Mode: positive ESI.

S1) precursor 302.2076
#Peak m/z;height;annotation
86.097;100.0;C5H12N+
213.022;94.2;
167.016;43.8;
116.071;41.1;C5H10NO2+
185.165;31.1;C10H21N2O+
72.081;26.2;C4H10N+
185.027;22.0;
159.113;20.3;C7H15N2O2+
85.029;19.3;C4H5O2+
199.181;18.6;C11H23N2O+
Which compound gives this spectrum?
Ion C14H28N3O4+, likely [M+H]+ of C14H27N3O4; structure open. Confidence 0.76. RT 59 s.
Candidates for C14H27N3O4 [M+H]+, with the chance of each: Leu-Val-Ala, CC(C)CC(N)C(=O)NC(C(=O)NC(C)C(=O)O)C(C)C: 15%; Ile-Gly-Ile, CCC(C)C(N)C(=O)NCC(=O)NC(C(=O)O)C(C)CC: 9%; Ile-Val-Ala, CCC(C)C(N)C(=O)NC(C(=O)NC(C)C(=O)O)C(C)C: 6%; Leu-Ile-Gly, CCC(C)C(NC(=O)C(N)CC(C)C)C(=O)NCC(=O)O: 5%; other: 65%

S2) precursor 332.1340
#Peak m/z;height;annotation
149.060;100.0;C9H9O2+
86.097;82.4;
72.081;54.7;
85.029;52.1;C4H5O2+
186.124;36.9;
185.165;31.0;
132.102;21.5;
145.050;19.1;C6H9O4+
139.039;13.2;C7H7O3+
107.049;13.2;C7H7O+
What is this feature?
The ion is C14H22NO8+. A better scan would help confirm this. Confidence 0.91. RT 47 s.

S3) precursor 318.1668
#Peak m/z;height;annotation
100.076;100.0;C5H10NO+
86.097;32.0;C5H12N+
160.097;26.6;C7H14NO3+
200.140;22.2;C9H18N3O2+
201.124;16.9;C9H17N2O3+
173.092;15.6;C7H13N2O3+
142.087;9.7;C7H12NO2+
143.118;8.9;C7H15N2O+
183.113;6.7;C9H15N2O2+
72.081;6.5;C4H10N+
Identity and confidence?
Ion C13H24N3O6+, likely [M+H]+ of C13H23N3O6; structure open. A better scan would help confirm this. Confidence 0.75. RT 33 s.
Candidates for C13H23N3O6 [M+H]+, with the chance of each: Asp-Ile-Ala, CCC(C)C(NC(=O)C(N)CC(=O)O)C(=O)NC(C)C(=O)O: 12%; Leu-Asp-Ala, CC(C)CC(N)C(=O)NC(CC(=O)O)C(=O)NC(C)C(=O)O: 6%; Asp-Leu-Ala, CC(C)CC(NC(=O)C(N)CC(=O)O)C(=O)NC(C)C(=O)O: 5%; Ile-Asp-Ala, CCC(C)C(N)C(=O)NC(CC(=O)O)C(=O)NC(C)C(=O)O: 3%; other: 74%

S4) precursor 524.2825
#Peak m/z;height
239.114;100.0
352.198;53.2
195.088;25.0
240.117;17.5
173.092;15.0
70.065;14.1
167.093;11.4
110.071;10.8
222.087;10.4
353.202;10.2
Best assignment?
Small ions: 173.092 C7H13N2O3+, 167.093 C7H11N4O+, 110.071 C5H8N3+, 70.065 C4H8N+. RT 50 s.

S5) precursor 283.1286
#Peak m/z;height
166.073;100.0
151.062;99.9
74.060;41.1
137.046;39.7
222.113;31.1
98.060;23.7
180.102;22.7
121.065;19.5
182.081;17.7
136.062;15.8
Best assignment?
Small ions: 166.073 C6H8N5O+, 151.062 C6H7N4O+, 137.046 C5H5N4O+, 136.062 C5H6N5+, 121.065 C8H9O+, 98.060 C5H8NO+, 74.060 C3H8NO+. Often a marker: 136.062 (protonated adenine); isomers are possible. RT 28 s.

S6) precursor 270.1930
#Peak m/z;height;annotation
270.193;100.0;precursor
211.144;71.5;C11H19N2O2+ (loss of CH5N3)
183.149;19.5;C10H19N2O+ (loss of C2H5N3O)
253.166;12.9;C12H21N4O2+ (loss of NH3)
127.039;9.8;
212.148;8.5;
98.060;4.7;C5H8NO+
70.066;3.9;C4H8N+
112.076;3.7;C6H10NO+
86.097;3.6;C5H12N+
Which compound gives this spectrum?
Tentatively cyclo(L-Leu-Arg), CC(C)CC1NC(=O)C(CCCNC(=N)N)NC1=O or a related isomer (C12H23N5O2, [M+H]+). Likely class: Carboxylic acids and derivatives. Confidence 0.51. RT 44 s.
Candidates for C12H23N5O2 [M+H]+, with the chance of each: cyclo(L-Leu-Arg), CC(C)CC1NC(=O)C(CCCNC(=N)N)NC1=O: 36%; CCC(C)C1NC(=O)C(CCCNC(=N)N)NC1=O (in silico): 8%; other: 56%

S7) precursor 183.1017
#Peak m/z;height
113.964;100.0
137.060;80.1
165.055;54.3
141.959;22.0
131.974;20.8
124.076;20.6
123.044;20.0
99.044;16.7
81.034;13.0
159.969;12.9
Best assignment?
The ion is C10H15O3+. Some main peaks are unassigned, so the spectrum may be mixed. RT 52 s.

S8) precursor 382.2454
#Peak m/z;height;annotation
156.077;100.0;C6H10N3O2+
110.071;36.9;C5H8N3+
120.081;30.5;C8H10N+
86.097;29.0;C5H12N+
166.086;27.6;C9H12NO2+
136.076;9.6;C8H10NO+
112.076;9.0;
382.246;7.8;precursor
269.161;7.0;C12H21N4O3+
157.080;6.4;
Identity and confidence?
Tentatively CCC(C)C(NC(=O)C(N)CC(C)C)C(=O)NC(Cc1cnc[nH]1)C(=O)O or a related isomer (C18H31N5O4, [M+H]+). Likely class: Polypeptides. Confidence 0.52. RT 30 s.

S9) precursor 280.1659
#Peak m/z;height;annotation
280.166;100.0;precursor
120.081;71.5;C8H10N+
166.087;55.7;C9H12NO2+
165.055;24.3;C9H9O3+
88.039;22.7;C3H6NO2+
175.087;19.5;C10H11N2O+
175.123;17.6;C11H15N2+
200.071;17.5;
235.108;16.5;C12H15N2O3+ (loss of C2H7N)
86.097;15.2;C5H12N+
What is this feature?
Ion formula probably C14H22N3O3+. A better scan would help confirm this. Confidence 0.86. RT 64 s.

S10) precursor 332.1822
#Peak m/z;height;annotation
187.108;100.0;C8H15N2O3+
149.060;96.5;C9H9O2+
86.097;41.2;C5H12N+
72.081;32.9;C4H10N+
215.103;16.7;C9H15N2O4+
215.140;12.4;C10H19N2O3+
173.092;12.3;C7H13N2O3+
142.087;10.5;C7H12NO2+
127.087;9.7;C6H11N2O+
199.181;9.6;C11H23N2O+
Best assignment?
Ion formula probably C14H26N3O6+. This spectrum alone may not be enough to confirm it. Confidence 0.62. RT 60 s.

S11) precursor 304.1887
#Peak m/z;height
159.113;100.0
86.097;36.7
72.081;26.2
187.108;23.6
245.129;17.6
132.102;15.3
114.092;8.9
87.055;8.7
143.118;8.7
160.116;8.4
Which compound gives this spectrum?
Small ions: 159.113 C7H15N2O2+, 143.118 C7H15N2O+, 132.102 C6H14NO2+, 114.092 C6H12NO+, 87.055 C3H7N2O+, 86.097 C5H12N+, 72.081 C4H10N+. Often a marker: 86.097 (leucine or isoleucine immonium); isomers are possible. RT 50 s.

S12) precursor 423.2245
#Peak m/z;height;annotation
147.077;100.0;C5H11N2O3+
136.076;75.3;C8H10NO+
130.050;59.5;C5H8NO3+
86.097;32.8;C5H12N+
249.160;30.2;C14H21N2O2+
120.081;11.5;C8H10N+
260.161;10.3;C11H22N3O4+
84.045;9.9;C4H6NO+
188.071;6.6;C11H10NO2+
101.071;6.5;C4H9N2O+
Identity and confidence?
Tentatively Tyr-Leu-Gln, CC(C)CC(NC(=O)C(N)Cc1ccc(O)cc1)C(=O)NC(CCC(N)=O)C(=O)O or a related isomer (C20H30N4O6, [M+H]+). Likely class: Polypeptides. Confidence 0.52. RT 58 s.
Candidates for C20H30N4O6 [M+H]+, with the chance of each: Tyr-Leu-Gln, CC(C)CC(NC(=O)C(N)Cc1ccc(O)cc1)C(=O)NC(CCC(N)=O)C(=O)O: 18%; other: 82%

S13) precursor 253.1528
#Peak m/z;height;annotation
253.153;100.0;precursor
154.084;13.0;C6H13NNaO2+ (loss of C5H9NO)
140.068;11.6;C5H11NNaO2+
136.076;9.4;C8H10NO+
103.039;7.5;C4H7O3+
167.118;6.6;C9H15N2O+ (loss of C2H7NaO2)
110.060;6.1;C6H8NO+
84.081;6.0;C5H10N+
209.129;5.5;
113.060;5.0;C6H9O2+
Best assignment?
Ion formula probably C11H22N2NaO3+. This ion alone may not settle the call. Confidence 0.74. RT 68 s.

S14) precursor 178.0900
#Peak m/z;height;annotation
114.092;100.0;C6H12NO+ (loss of CH4OS)
150.055;32.9;
108.048;7.0;C3H10NOS+ (loss of C4H6O)
115.095;7.0;
90.037;6.6;C3H8NS+ (loss of C4H8O2)
136.076;4.7;
75.027;4.0;
160.075;3.2;
151.058;2.8;
137.060;2.4;
Annotation?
Ion formula probably C7H16NO2S+. This spectrum alone may not be enough to confirm it. Confidence 0.84. RT 34 s.

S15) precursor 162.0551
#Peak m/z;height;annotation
162.055;100.0;precursor
105.034;61.6;C7H5O+ (loss of C2H3NO)
122.027;15.0;
144.045;10.6;C9H6NO+ (loss of H2O)
84.960;9.7;
134.060;9.6;C8H8NO+ (loss of CO)
76.022;7.1;
116.071;6.3;
118.065;5.2;C8H8N+ (loss of CO2)
116.050;4.7;C8H6N+ (loss of CH2O2)
Annotation?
The ion is C9H8NO2+. A better scan would help confirm this. Confidence 0.98. RT 70 s.
Candidates for C9H9NO3 [M+H-H2O]+, with the chance of each: Hippuric acid, O=C(O)CNC(=O)c1ccccc1: 30%; other: 70%

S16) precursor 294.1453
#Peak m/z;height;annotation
70.066;100.0;C4H8N+
112.087;50.0;C5H10N3+
276.135;44.7;C14H18N3O3+ (loss of H2O)
120.081;43.7;C8H10N+
166.087;34.8;C9H12NO2+
83.061;32.1;C4H7N2+
231.113;25.4;C13H15N2O2+ (loss of CH5NO2)
84.045;22.8;C4H6NO+
277.119;15.9;C14H17N2O4+ (loss of NH3)
164.093;15.7;
Which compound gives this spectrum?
Tentatively Gln-Phe, NC(=O)CCC(N)C(=O)NC(Cc1ccccc1)C(=O)O or a related isomer (C14H19N3O4, [M+H]+). Likely class: Carboxylic acids and derivatives. Confidence 0.56. RT 58 s.
Candidates for C14H19N3O4 [M+H]+, with the chance of each: Gln-Phe, NC(=O)CCC(N)C(=O)NC(Cc1ccccc1)C(=O)O: 56%; other: 44%

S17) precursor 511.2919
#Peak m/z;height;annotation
98.097;100.0;C6H12N+
155.118;89.0;C8H15N2O+
265.086;83.4;C17H13O3+
251.070;82.2;C16H11O3+
84.081;72.8;C5H10N+
493.281;71.8;C28H37N4O4+ (loss of H2O)
70.065;58.5;C4H8N+
100.076;50.4;C5H10NO+
225.100;43.5;
120.081;39.3;C8H10N+
Identity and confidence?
Ion C28H39N4O5+, likely [M+H]+ of C28H38N4O5; structure open. Confidence 0.75. RT 32 s.

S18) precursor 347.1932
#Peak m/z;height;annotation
105.066;100.0;C3H9N2O2+
60.045;88.4;C2H6NO+
216.098;72.8;C8H14N3O4+
86.097;63.4;C5H12N+
181.061;31.6;C8H9N2O3+
72.081;21.8;C4H10N+
226.080;17.1;
185.165;16.8;C10H21N2O+
225.076;16.7;C11H13O5+
167.082;13.3;C8H11N2O2+
What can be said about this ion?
Tentatively Ser-Gln-Ile, CCC(C)C(NC(=O)C(CCC(N)=O)NC(=O)C(N)CO)C(=O)O or a related isomer (C14H26N4O6, [M+H]+). Likely class: Carboxylic acids and derivatives. Confidence 0.52. RT 40 s.
Candidates for C14H26N4O6 [M+H]+, with the chance of each: Ser-Gln-Ile, CCC(C)C(NC(=O)C(CCC(N)=O)NC(=O)C(N)CO)C(=O)O: 13%; Ser-Gln-Leu, CC(C)CC(NC(=O)C(CCC(N)=O)NC(=O)C(N)CO)C(=O)O: 10%; other: 77%

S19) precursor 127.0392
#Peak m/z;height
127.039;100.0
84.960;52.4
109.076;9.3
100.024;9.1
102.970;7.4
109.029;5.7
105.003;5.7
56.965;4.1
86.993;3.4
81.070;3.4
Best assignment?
Ion formula probably C6H7O3+. RT 49 s.

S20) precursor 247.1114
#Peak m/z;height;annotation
116.071;100.0;C5H10NO2+
104.053;67.6;C4H10NS+
121.065;50.7;C8H9O+
56.050;34.7;C3H6N+
126.055;30.9;C6H8NO2+
231.069;29.4;
70.066;27.5;C4H8N+
107.049;25.8;C7H7O+
230.104;19.2;
247.111;17.5;precursor
Identity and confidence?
Ion formula probably C10H19N2O3S+. Likely class: Carboxylic acids and derivatives. Confidence 0.57. RT 47 s.
Candidates for C10H18N2O3S [M+H]+, with the chance of each: Methionylproline, CSCCC(N)C(=O)N1CCCC1C(=O)O: 39%; other: 61%

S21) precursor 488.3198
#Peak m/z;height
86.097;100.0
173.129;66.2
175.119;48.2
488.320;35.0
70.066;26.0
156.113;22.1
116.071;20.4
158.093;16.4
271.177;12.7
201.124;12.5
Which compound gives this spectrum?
Small ions: 173.129 C8H17N2O2+, 158.093 C6H12N3O2+, 156.113 C7H14N3O+, 116.071 C5H10NO2+, 86.097 C5H12N+, 70.066 C4H8N+. Often a marker: 86.097 (leucine or isoleucine immonium), 70.066 (proline immonium); isomers are possible. RT 65 s.

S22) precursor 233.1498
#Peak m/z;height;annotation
74.060;100.0;C3H8NO+
132.102;33.4;C6H14NO2+
187.144;27.0;C9H19N2O2+ (loss of CH2O2)
86.097;25.5;C5H12N+
233.150;14.4;precursor
56.050;10.3;C3H6N+
101.071;6.0;C4H9N2O+
215.139;5.9;C10H19N2O3+ (loss of H2O)
58.066;3.7;
75.064;3.2;
What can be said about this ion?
Ion C10H21N2O4+, likely [M+H]+ of C10H20N2O4; structure open. Likely class: Carboxylic acids and derivatives. Confidence 0.99. RT 32 s.
Candidates for C10H20N2O4 [M+H]+, with the chance of each: Threonylleucine, CC(C)CC(NC(=O)C(N)C(C)O)C(=O)O: 30%; Thr-Ile, CCC(C)C(NC(=O)C(N)C(C)O)C(=O)O: 10%; other: 60%

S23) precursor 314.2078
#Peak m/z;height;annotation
116.071;100.0;C5H10NO2+
149.060;84.3;C9H9O2+
72.081;60.5;C4H10N+
171.149;46.5;C9H19N2O+
70.066;24.1;C4H8N+
199.144;19.1;C10H19N2O2+
171.077;18.8;C7H11N2O3+
84.081;12.7;C5H10N+
105.034;11.5;C7H5O+
104.053;10.3;
Best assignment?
Tentatively Val-Val-Pro, CC(C)C(N)C(=O)NC(C(=O)N1CCCC1C(=O)O)C(C)C or a related isomer (C15H27N3O4, [M+H]+). Confidence 0.62. RT 58 s.
Candidates for C15H27N3O4 [M+H]+, with the chance of each: Val-Val-Pro, CC(C)C(N)C(=O)NC(C(=O)N1CCCC1C(=O)O)C(C)C: 62%; other: 38%

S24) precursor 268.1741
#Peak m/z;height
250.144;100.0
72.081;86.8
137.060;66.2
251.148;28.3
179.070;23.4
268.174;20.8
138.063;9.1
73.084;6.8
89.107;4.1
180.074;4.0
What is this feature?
[M+H]+ of C14H22N2O3, probably COc1cc(CCC(=O)NCCCCN)ccc1O. Likely class: Phenols. The selected precursor is its M+1 isotope peak. Confidence 0.71. RT 56 s.

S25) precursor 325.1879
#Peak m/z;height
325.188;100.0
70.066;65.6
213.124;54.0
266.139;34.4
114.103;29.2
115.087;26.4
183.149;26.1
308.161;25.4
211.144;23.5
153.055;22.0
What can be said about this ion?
Tentative formulas, best first: C15H25N4O4+, score 0.86. Top candidate: [M+H]+ of C15H24N4O4. If C15H25N4O4+: fragment formulas: 308.161 C15H22N3O4+, 266.139 C14H20NO4+, 213.124 C10H17N2O3+, 211.144 C11H19N2O2+, 183.149 C10H19N2O+, 153.055 C8H9O3+, 115.087 C5H11N2O+, 114.103 C5H12N3+, 70.066 C4H8N+. Mass differences fit NH3 to 308.161. RT 53 s.

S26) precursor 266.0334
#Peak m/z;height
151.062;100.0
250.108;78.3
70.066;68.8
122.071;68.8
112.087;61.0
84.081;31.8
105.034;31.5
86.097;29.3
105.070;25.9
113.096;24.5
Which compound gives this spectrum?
Small ions: 151.062 C6H7N4O+, 122.071 C6H8N3+, 105.070 C8H9+, 84.081 C5H10N+, 70.066 C4H8N+. Often a marker: 84.081 (lysine or pipecolate immonium), 70.066 (proline immonium); isomers are possible. RT 48 s.

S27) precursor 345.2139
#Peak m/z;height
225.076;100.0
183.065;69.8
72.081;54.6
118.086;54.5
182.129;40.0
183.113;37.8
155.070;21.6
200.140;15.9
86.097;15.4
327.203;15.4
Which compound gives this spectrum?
Mass differences fit H2O to 327.203. Small ions: 155.070 C8H11O3+, 118.086 C5H12NO2+, 86.097 C5H12N+, 72.081 C4H10N+. Often a marker: 86.097 (leucine or isoleucine immonium); isomers are possible. RT 47 s.

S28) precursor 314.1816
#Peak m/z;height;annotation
103.039;100.0;C4H7O3+
187.097;88.6;C9H15O4+
153.055;85.4;C8H9O3+
195.065;71.8;
149.060;61.1;C9H9O2+
122.027;26.9;
57.034;12.6;C3H5O+
188.100;10.1;
70.066;9.9;
67.055;9.6;C5H7+
Which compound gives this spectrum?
Ion formula probably C12H28NO8+. This ion alone may not settle the call. Confidence 0.54. RT 41 s.

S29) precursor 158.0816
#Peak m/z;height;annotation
112.076;100.0;C6H10NO+ (loss of CH2O2)
113.964;54.2;
125.003;26.9;
113.060;25.3;C6H9O2+ (loss of CH3NO)
84.081;24.0;C5H10N+ (loss of C2H2O3)
106.992;24.0;
128.951;23.1;
158.081;22.4;precursor
70.066;21.9;C4H8N+ (loss of C3H4O3)
97.065;21.1;C6H9O+ (loss of CH3NO2)
Annotation?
Ion C7H12NO3+, likely [M+H]+ of C7H11NO3; structure open. Confidence 0.90. RT 44 s.

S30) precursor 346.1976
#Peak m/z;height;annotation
72.081;100.0;C4H10N+
118.086;82.7;C5H12NO2+
183.113;67.9;C9H15N2O2+
201.124;57.2;C9H17N2O3+
189.087;42.0;C7H13N2O4+
217.082;29.7;C8H13N2O5+
86.097;29.6;C5H12N+
215.139;23.8;C10H19N2O3+
211.108;16.7;C10H15N2O3+
267.171;16.2;C14H23N2O3+ (loss of CH5NO3)
Best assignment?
Tentatively Glu-Val-Val, CC(C)C(NC(=O)C(NC(=O)C(N)CCC(=O)O)C(C)C)C(=O)O or a related isomer (C15H27N3O6, [M+H]+). Likely class: Polypeptides. Confidence 0.59. RT 57 s.
Candidates for C15H27N3O6 [M+H]+, with the chance of each: Glu-Val-Val, CC(C)C(NC(=O)C(NC(=O)C(N)CCC(=O)O)C(C)C)C(=O)O: 59%; other: 41%

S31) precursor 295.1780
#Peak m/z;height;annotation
295.177;100.0;precursor
70.066;72.6;C4H8N+
277.166;39.2;C14H21N4O2+ (loss of H2O)
278.150;35.6;C14H20N3O3+ (loss of NH3)
218.118;27.4;C13H16NO2+ (loss of CH7N3O)
113.071;26.5;C5H9N2O+
112.087;22.0;C5H10N3+
180.088;21.5;
84.081;19.8;C5H10N+
107.049;18.3;C7H7O+
What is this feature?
Ion formula probably C14H23N4O3+. Confidence 0.72. RT 50 s.

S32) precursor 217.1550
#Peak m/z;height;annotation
86.097;100.0;C5H12N+
137.060;31.5;
200.128;14.0;C10H18NO3+ (loss of NH3)
72.081;13.0;C4H10N+
154.123;9.1;C9H16NO+ (loss of CH5NO2)
183.065;8.4;
155.070;6.1;
69.070;5.8;C5H9+
172.133;5.4;C9H18NO2+ (loss of CH3NO)
217.155;5.2;precursor
Annotation?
Ion C10H21N2O3+, likely [M+H]+ of C10H20N2O3; structure open. Likely class: Carboxylic acids and derivatives. Confidence 0.89. RT 68 s.

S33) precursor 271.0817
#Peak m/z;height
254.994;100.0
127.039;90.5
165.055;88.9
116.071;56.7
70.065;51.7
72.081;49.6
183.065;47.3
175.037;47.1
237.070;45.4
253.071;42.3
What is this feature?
Mass differences fit H2O to 253.071. Small ions: 127.039 C6H7O3+, 116.071 C5H10NO2+, 70.065 C4H8N+. Often a marker: 70.065 (proline immonium); isomers are possible. RT 55 s.

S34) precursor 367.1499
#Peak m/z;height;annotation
188.071;100.0;C11H10NO2+
229.098;72.9;C13H13N2O2+
146.060;50.0;C9H8NO+
235.083;47.2;
144.081;40.8;C10H10N+
110.071;39.6;
332.113;37.3;C17H18NO6+ (loss of H2O + NH3)
120.081;36.1;C8H10N+
349.140;32.5;C17H21N2O6+ (loss of H2O)
156.081;25.0;C11H10N+
Identity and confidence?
[M+H]+ of C17H22N2O7; probably 1-beta-D-Glucopyranosyl-L-tryptophan, NC(Cc1cn(C2OC(CO)C(O)C(O)C2O)c2ccccc12)C(=O)O or a near isomer. Confidence 0.81. RT 56 s.
Candidates for C17H22N2O7 [M+H]+, with the chance of each: Tryptophan 2-C-mannoside, NC(Cc1c(C2OC(CO)C(O)C(O)C2O)[nH]c2ccccc12)C(=O)O: 30%; 1-beta-D-Glucopyranosyl-L-tryptophan, NC(Cc1cn(C2OC(CO)C(O)C(O)C2O)c2ccccc12)C(=O)O: 22%; O=C(O)C1Cc2c([nH]c3ccccc23)C(C(O)C(O)C(O)C(O)CO)N1: 3%; other: 45%

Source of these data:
Organism: Mus musculus
Instrument: Q Exactive
Sample: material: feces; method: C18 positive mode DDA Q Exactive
Data set: Maternal Infant Mouse Antibiotics
Repository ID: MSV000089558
